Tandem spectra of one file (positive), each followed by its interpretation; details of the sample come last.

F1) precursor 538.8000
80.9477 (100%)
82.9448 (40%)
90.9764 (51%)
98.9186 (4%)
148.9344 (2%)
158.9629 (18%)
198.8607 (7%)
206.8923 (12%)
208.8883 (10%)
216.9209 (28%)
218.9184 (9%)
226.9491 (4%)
Reads as inorganic or metal-containing ion. Observed at 2.4 min.

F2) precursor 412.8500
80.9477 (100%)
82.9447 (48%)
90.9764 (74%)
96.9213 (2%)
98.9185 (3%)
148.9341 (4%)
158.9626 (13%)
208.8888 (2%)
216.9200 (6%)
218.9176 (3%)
Reads as inorganic or metal-containing ion. Observed at 2.4 min.

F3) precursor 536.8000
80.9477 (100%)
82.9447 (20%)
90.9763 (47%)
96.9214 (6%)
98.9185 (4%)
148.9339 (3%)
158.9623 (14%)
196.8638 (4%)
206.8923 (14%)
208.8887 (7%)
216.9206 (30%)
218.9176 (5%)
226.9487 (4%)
Reads as inorganic or metal-containing ion. Observed at 2.4 min.

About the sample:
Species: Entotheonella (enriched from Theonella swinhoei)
Instrument: Q Exactive
Preparation in this study: Whole sponge extracts and extracts of Entotheonella-enriched cell fractions from differential centrifugation; UPLC-MS/MS or nanoLC-MS/MS on a Q Exactive.
Study: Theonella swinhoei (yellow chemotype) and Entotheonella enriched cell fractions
